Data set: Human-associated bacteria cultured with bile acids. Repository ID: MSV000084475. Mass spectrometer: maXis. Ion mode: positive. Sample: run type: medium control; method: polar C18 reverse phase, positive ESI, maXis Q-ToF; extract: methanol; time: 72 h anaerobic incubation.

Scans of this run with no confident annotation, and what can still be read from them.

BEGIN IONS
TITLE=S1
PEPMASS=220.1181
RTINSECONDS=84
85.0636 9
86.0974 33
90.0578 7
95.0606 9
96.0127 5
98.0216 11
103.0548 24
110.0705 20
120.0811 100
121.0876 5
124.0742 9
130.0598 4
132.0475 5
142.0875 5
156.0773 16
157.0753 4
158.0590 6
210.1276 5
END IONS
Ion formula C9H18NO5+; adduct and structure open. A better scan would help confirm this. (p = 0.90).
Fragment ions: 103.0548: C8H7+; 120.0811: C8H10N+

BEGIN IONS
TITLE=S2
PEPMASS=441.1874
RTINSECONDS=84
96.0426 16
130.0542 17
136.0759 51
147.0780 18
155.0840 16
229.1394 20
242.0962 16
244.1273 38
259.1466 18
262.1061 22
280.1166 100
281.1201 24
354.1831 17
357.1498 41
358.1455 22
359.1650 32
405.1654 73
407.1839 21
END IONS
C20H29N2O9+; most likely C20H28N2O9 as [M+H]+. No structure assigned. Class: Carboxylic acids and derivatives. A better scan would help confirm this. (p = 0.88).
Fragment ions: 136.0759: C8H10NO+; 242.0962: C18H12N+; 262.1061: C14H16NO4+; 280.1166: C14H18NO5+; 405.1654: C20H25N2O7+ (2 H2O lost)
Ranked candidates for C20H28N2O9 [M+H]+: O=C(CNC(Cc1ccc(O)cc1)C(=O)N1CCCC1C(=O)O)C(O)C(O)C(O)CO (in silico), p=6%; O=C(O)C1CCCN1C(=O)C(Cc1ccc(O)cc1)NCC1(O)OC(CO)C(O)C1O (in silico), p=5%; other, p=89%

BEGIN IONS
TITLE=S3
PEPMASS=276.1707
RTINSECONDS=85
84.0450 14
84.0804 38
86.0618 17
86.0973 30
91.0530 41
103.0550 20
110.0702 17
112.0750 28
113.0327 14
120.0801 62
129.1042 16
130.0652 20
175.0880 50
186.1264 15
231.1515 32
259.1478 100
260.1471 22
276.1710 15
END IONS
Ion formula C15H22N3O2+; adduct and structure open. A better scan would help confirm this.

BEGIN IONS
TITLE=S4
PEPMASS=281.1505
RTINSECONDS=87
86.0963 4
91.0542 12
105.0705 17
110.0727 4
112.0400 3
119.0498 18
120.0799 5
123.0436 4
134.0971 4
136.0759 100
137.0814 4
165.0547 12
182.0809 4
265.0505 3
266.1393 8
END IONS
[M+H]+ of C14H20N2O4; a weak lead is Tyrosyl-Valine, CC(C)C(NC(=O)C(N)Cc1ccc(O)cc1)C(=O)O or something close to it. Class: Carboxylic acids and derivatives. (p = 0.51).
Fragment ions: 86.0963: C5H12N+; 91.0542: C7H7+; 105.0705: C8H9+; 119.0498: C8H7O+; 120.0799: C8H10N+; 136.0759: C8H10NO+; 165.0547: C9H9O3+
Ranked candidates for C14H20N2O4 [M+H]+: Tyrosyl-Valine, CC(C)C(NC(=O)C(N)Cc1ccc(O)cc1)C(=O)O, p=51%; Val-Tyr, CC(C)C(N)C(=O)NC(Cc1ccc(O)cc1)C(=O)O, p=4%; other, p=45%

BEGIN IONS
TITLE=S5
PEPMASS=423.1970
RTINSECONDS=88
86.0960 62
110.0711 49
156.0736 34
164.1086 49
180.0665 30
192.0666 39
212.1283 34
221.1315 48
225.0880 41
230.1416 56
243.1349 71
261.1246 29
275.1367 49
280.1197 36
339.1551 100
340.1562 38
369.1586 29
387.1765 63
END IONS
C17H31N2O10+; most likely C17H30N2O10 as [M+H]+. No structure assigned. A better scan would help confirm this. (p = 0.82).
Fragment ions: 86.0960: C5H12N+; 180.0665: C9H10NO3+; 192.0666: C10H10NO3+; 212.1283: C11H18NO3+; 225.0880: C10H13N2O4+; 230.1416: C14H18N2O+•; 243.1349: C11H19N2O4+; 261.1246: C14H17N2O3+; 339.1551: C16H23N2O6+ (CH8O4 lost); 387.1765: C17H27N2O8+ (2 H2O lost)

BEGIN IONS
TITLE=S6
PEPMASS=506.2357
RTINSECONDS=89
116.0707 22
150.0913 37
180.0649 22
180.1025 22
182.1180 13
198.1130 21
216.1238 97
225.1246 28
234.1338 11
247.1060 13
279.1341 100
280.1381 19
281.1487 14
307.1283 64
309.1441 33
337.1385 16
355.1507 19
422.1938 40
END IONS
C21H36N3O11+; most likely C21H35N3O11 as [M+H]+. No structure assigned. (p = 0.76).
Fragment ions: 116.0707: C5H10NO2+; 150.0913: C9H12NO+; 180.0649: C9H10NO3+; 180.1025: C10H14NO2+; 182.1180: C10H16NO2+; 198.1130: C10H16NO3+; 216.1238: C10H18NO4+; 225.1246: C11H17N2O3+; 234.1338: C10H20NO5+; 279.1341: C14H19N2O4+; 281.1487: C14H21N2O4+; 309.1441: C15H21N2O5+; 355.1507: C16H23N2O7+; 422.1938: C20H28N3O7+ (CH8O4 lost)
Ranked candidates for C21H35N3O11 [M+H]+: CC(C)C(NCC(=O)C(O)C(O)C(O)CO)C(=O)NC(CCC(=O)O)C(=O)N1CCCC1C(=O)O (in silico), p=13%; other, p=87%

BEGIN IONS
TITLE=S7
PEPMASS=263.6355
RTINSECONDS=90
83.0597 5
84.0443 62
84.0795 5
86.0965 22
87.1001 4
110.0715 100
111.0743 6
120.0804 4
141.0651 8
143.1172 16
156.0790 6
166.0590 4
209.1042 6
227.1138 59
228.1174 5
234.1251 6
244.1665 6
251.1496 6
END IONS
Formula: undetermined. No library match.

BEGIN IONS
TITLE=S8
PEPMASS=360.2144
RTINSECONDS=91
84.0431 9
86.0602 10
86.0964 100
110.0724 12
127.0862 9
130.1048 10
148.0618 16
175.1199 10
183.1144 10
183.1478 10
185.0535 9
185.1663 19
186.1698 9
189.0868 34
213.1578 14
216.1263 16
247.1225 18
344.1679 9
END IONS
Best ion formula, uncertain: C16H30N3O6+. (p = 0.53).
Fragment ions: 86.0602: C4H8NO+; 86.0964: C5H12N+; 127.0862: C6H11N2O+; 189.0868: C7H13N2O4+; 216.1263: C13H16N2O+•
Ranked candidates for C16H29N3O6 [M+H]+: Leu-Val-Glu, CC(C)CC(N)C(=O)NC(C(=O)NC(CCC(=O)O)C(=O)O)C(C)C, p=14%; Leu-Asp-Leu, CC(C)CC(N)C(=O)NC(CC(=O)O)C(=O)NC(CC(C)C)C(=O)O, p=9%; Ile-Val-Glu, CCC(C)C(N)C(=O)NC(C(=O)NC(CCC(=O)O)C(=O)O)C(C)C, p=4%; Ile-Asp-Ile, CCC(C)C(N)C(=O)NC(CC(=O)O)C(=O)NC(C(=O)O)C(C)CC, p=3%; Val-Ile-Glu, CCC(C)C(NC(=O)C(N)C(C)C)C(=O)NC(CCC(=O)O)C(=O)O, p=3%; other, p=67%

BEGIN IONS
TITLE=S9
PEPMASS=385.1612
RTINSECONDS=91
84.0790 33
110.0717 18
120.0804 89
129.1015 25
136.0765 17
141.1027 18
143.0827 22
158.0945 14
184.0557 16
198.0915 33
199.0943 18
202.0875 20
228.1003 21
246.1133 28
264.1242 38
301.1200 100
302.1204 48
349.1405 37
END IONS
Best ion formula, uncertain: C17H25N2O8+. A better scan would help confirm this. (p = 0.76).
Fragment ions: 120.0804: C8H10N+; 129.1015: C6H13N2O+; 136.0765: C8H10NO+; 141.1027: C7H13N2O+; 198.0915: C13H12NO+; 228.1003: C11H16O5+•; 246.1133: C14H16NO3+; 264.1242: C14H18NO4+; 301.1200: C16H17N2O4+ (CH8O4 lost); 349.1405: C17H21N2O6+ (2 H2O lost)

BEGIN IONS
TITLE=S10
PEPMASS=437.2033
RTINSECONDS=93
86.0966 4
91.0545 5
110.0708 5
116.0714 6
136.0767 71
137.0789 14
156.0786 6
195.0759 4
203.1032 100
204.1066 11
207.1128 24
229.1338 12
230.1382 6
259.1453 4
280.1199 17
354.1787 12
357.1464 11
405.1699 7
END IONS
C20H29N4O7+; most likely C20H28N4O7 as [M+H]+. No structure assigned. (p = 0.87).
Fragment ions: 91.0545: C7H7+; 110.0708: C5H8N3+; 116.0714: C5H10NO2+; 136.0767: C8H10NO+; 203.1032: C8H15N2O4+; 207.1128: C11H15N2O2+; 229.1338: C14H17N2O+; 230.1382: C11H20NO4+; 280.1199: C17H16N2O2+•; 354.1787: C17H26N2O6+•; 357.1464: C19H21N2O5+ (CH8N2O2 lost)
Ranked candidates for C20H28N4O7 [M+H]+: CC(N)C(=O)NC(Cc1ccc(O)cc1)C(=O)N1CCCC1C(=O)NC(CO)C(=O)O (in silico), p=21%; other, p=79%

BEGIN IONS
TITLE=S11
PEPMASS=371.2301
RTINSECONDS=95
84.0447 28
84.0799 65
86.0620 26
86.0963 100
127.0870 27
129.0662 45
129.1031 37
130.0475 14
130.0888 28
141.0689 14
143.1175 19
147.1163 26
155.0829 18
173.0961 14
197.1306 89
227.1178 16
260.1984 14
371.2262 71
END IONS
Low-mass fragments fit 147.1163 C11H15+, 129.1031 C6H13N2O+, 127.0870 C6H11N2O+, 86.0963 C5H12N+, 84.0799 C5H10N+, 84.0447 C4H6NO+. Formula: undetermined. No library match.

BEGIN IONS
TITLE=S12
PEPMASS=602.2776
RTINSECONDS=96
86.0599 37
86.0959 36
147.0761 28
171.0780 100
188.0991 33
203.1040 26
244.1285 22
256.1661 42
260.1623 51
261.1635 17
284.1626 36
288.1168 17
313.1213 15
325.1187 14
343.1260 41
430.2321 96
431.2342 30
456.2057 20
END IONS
C24H40N7O11+; most likely C24H39N7O11 as [M+H]+. No structure assigned. (p = 0.89).
Fragment ions: 86.0599: C4H8NO+; 86.0959: C5H12N+; 147.0761: C5H11N2O3+; 203.1040: C9H11N6+; 244.1285: C10H18N3O4+; 256.1661: C12H22N3O3+; 260.1623: C12H18N7+; 284.1626: C14H18N7+; 456.2057: C14H30N7O10+

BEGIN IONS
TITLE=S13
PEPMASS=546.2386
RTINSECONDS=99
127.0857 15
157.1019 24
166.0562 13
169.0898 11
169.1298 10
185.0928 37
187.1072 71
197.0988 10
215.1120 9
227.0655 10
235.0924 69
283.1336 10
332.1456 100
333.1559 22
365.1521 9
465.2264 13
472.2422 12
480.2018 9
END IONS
Best ion formula, uncertain: C22H36N5O11+. A better scan would help confirm this. (p = 0.78).
Fragment ions: 127.0857: C6H11N2O+; 157.1019: C12H13+; 185.0928: C8H13N2O3+; 187.1072: C8H15N2O3+; 227.0655: C9H11N2O5+; 235.0924: C8H15N2O6+; 283.1336: C18H19O3+; 332.1456: C13H22N3O7+; 365.1521: C9H25N4O11+; 472.2422: C20H34N5O8+ (C2H2O3 lost)

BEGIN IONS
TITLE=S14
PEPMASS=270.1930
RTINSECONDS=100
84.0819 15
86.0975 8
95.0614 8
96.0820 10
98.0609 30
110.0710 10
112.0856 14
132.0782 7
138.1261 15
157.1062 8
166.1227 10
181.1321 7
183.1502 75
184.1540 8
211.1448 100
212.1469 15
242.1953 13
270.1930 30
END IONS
C12H24N5O2+; most likely C12H23N5O2 as [M+H]+. No structure assigned. Class: Carboxylic acids and derivatives. (p = 0.74).
Fragment ions: 98.0609: C5H8NO+; 110.0710: C5H8N3+; 166.1227: C10H16NO+; 183.1502: C10H19N2O+ (C2H5N3O lost); 211.1448: C11H19N2O2+ (CH5N3 lost); 270.1930: C12H24N5O2+ precursor
Ranked candidates for C12H23N5O2 [M+H]+: cyclo(L-Leu-Arg), CC(C)CC1NC(=O)C(CCCNC(=N)N)NC1=O, p=39%; CCC(C)C1NC(=O)C(CCCNC(=N)N)NC1=O (in silico), p=6%; other, p=55%

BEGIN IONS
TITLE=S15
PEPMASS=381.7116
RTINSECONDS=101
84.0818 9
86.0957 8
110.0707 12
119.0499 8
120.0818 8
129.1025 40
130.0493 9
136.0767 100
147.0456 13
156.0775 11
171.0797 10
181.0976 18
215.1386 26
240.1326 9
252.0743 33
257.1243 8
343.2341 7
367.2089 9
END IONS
Low-mass fragments fit 130.0493 C5H8NO3+, 129.1025 C6H13N2O+, 110.0707 C5H8N3+, 86.0957 C5H12N+. Formula: undetermined. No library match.

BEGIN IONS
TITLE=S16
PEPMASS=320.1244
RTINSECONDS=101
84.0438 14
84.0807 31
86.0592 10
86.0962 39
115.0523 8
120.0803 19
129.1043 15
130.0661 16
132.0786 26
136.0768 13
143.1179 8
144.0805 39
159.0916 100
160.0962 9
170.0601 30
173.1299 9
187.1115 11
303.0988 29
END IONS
Likely Tryptophyl-Aspartate, NC(Cc1c[nH]c2ccccc12)C(=O)NC(CC(=O)O)C(=O)O or a close isomer (C15H17N3O5, [M+H]+). (p = 0.72).
Fragment ions: 84.0438: C4H6NO+; 84.0807: C5H10N+; 86.0592: C4H8NO+; 86.0962: C5H12N+; 120.0803: C8H10N+; 130.0661: C9H8N+; 144.0805: C10H10N+; 159.0916: C10H11N2+; 170.0601: C11H8NO+; 187.1115: C13H15O+; 303.0988: C15H15N2O5+ (NH3 lost)
Ranked candidates for C15H17N3O5 [M+H]+: Tryptophyl-Aspartate, NC(Cc1c[nH]c2ccccc12)C(=O)NC(CC(=O)O)C(=O)O, p=72%; other, p=28%

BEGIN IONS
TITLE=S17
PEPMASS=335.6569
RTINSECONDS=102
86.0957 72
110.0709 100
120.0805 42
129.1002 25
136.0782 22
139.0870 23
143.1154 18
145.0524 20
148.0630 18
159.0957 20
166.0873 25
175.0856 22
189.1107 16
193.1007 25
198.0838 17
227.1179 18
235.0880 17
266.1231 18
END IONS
Low-mass fragments fit 120.0805 C8H10N+, 110.0709 C5H8N3+, 86.0957 C5H12N+. Formula: undetermined. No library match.

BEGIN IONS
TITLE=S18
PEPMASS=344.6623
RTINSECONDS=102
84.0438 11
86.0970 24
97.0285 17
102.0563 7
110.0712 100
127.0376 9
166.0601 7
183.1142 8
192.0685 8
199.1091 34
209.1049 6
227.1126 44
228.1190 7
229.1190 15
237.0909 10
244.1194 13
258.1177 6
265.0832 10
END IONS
Low-mass fragments fit 86.0970 C5H12N+, 84.0438 C4H6NO+. Formula: undetermined. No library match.

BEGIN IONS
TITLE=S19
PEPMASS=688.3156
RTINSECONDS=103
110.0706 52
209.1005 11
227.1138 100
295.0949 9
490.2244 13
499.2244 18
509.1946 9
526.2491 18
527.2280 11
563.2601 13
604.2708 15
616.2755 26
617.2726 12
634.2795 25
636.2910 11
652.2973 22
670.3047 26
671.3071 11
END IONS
Neutral losses: H2O to 670.3047. Low-mass fragments fit 110.0706 C5H8N3+. Formula: undetermined. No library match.

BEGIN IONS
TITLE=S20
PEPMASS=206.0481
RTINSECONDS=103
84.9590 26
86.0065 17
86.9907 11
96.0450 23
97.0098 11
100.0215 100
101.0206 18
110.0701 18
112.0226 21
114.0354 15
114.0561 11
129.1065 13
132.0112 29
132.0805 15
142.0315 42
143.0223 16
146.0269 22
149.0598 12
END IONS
C7H12NO4S+; most likely C7H11NO4S as [M+H]+. No structure assigned. (p = 0.90).
Fragment ions: 86.0065: C3H4NS+; 86.9907: C3H3OS+; 96.0450: C5H6NO+; 97.0098: C5H5S+; 100.0215: C4H6NS+; 132.0112: C4H6NO2S+ (C3H6O2 lost); 142.0315: C6H8NOS+ (CH2O2 + H2O lost); 146.0269: C5H8NO2S+ (C2H4O2 lost)
Ranked candidates for C7H11NO4S [M+H]+: Dacisteine, CC(=O)NC(CSC(C)=O)C(=O)O, p=10%; Telmesteine, CCOC(=O)N1CSCC1C(=O)O, p=6%; 4-(1,3-dihydroxypropan-2-yl)thiomorpholine-3,5-dione, O=C1CSCC(=O)N1C(CO)CO, p=5%; other, p=79%

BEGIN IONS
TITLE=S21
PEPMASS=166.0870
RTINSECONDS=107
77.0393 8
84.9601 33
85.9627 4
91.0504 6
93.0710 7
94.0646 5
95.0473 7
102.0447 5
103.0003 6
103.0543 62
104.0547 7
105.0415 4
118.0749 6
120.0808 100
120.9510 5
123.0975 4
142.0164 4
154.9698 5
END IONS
Likely Phenylalanine, NC(Cc1ccccc1)C(=O)O (C9H11NO2, [M+H]+). A better scan would help confirm this. (p = 0.82).
Fragment ions: 77.0393: C6H5+ phenyl; 94.0646: C6H8N+ (C3H4O2 lost); 103.0543: C8H7+ (CH5NO2 lost); 120.0808: C8H10N+ phenylalanine immonium
Ranked candidates for C9H11NO2 [M+H]+: Phenylalanine, NC(Cc1ccccc1)C(=O)O, p=82%; other, p=18%

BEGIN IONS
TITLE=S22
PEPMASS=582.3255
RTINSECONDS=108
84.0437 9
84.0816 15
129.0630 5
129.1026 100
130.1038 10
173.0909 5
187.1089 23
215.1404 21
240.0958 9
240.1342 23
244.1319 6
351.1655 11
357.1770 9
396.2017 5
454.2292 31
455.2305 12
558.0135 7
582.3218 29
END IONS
C26H44N7O8+; most likely C26H43N7O8 as [M+H]+. No structure assigned. (p = 0.80).
Fragment ions: 84.0437: C4H6NO+; 84.0816: C5H10N+; 129.1026: C6H13N2O+; 215.1404: C13H17N3+•; 240.1342: C11H18N3O3+; 351.1655: C16H23N4O5+; 357.1770: C15H25N4O6+; 396.2017: C20H30NO7+; 454.2292: C20H32N5O7+; 582.3218: C26H44N7O8+ precursor
Ranked candidates for C26H43N7O8 [M+H]+: CC(C)C(NC(=O)C1CCCN1C(=O)C(CCCCN)NC(=O)C(CCC(N)=O)NC(=O)C1CCC(=O)N1)C(=O)O (in silico), p=14%; other, p=86%

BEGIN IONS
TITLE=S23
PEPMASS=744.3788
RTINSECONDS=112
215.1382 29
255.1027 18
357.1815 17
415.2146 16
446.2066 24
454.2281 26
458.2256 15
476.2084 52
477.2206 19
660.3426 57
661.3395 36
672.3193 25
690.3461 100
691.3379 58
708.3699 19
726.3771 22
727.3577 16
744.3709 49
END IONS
Neutral losses: 3 H2O to 690.3461. Formula: undetermined. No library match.

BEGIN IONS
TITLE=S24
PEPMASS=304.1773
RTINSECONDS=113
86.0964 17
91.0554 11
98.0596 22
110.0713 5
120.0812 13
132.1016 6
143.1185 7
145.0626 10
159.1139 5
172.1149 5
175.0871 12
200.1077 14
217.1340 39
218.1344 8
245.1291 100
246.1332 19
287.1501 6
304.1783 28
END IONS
Likely N=C(N)NCCCC1NC(=O)C(Cc2ccccc2)NC1=O or a close isomer (C15H21N5O2, [M+H]+). (p = 0.73).
Fragment ions: 86.0964: C5H12N+; 98.0596: C5H8NO+; 110.0713: C5H8N3+; 120.0812: C8H10N+; 132.1016: C6H14NO2+; 143.1185: C7H15N2O+; 145.0626: C8H7N3+•; 175.0871: C10H11N2O+; 200.1077: C13H14NO+; 217.1340: C13H17N2O+ (C2H5N3O lost); 245.1291: C14H17N2O2+ (CH5N3 lost); 287.1501: C15H19N4O2+ (NH3 lost); 304.1783: C15H22N5O2+ precursor
Ranked candidates for C15H21N5O2 [M+H]+: N=C(N)NCCCC1NC(=O)C(Cc2ccccc2)NC1=O, p=73%; other, p=27%

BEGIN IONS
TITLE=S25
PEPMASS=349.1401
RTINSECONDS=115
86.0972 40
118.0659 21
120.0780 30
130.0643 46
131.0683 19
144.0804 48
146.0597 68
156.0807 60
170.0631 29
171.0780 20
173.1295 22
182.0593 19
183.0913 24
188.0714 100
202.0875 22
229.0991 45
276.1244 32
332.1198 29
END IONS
C17H21N2O6+; most likely C17H20N2O6 as [M+H]+. No structure assigned. (p = 0.89).
Fragment ions: 86.0972: C5H12N+; 118.0659: C8H8N+; 130.0643: C9H8N+; 144.0804: C10H10N+; 146.0597: C9H8NO+; 156.0807: C11H10N+; 182.0593: C12H8NO+; 183.0913: C12H11N2+; 188.0714: C11H10NO2+; 276.1244: C15H18NO4+ (C2H3NO2 lost)
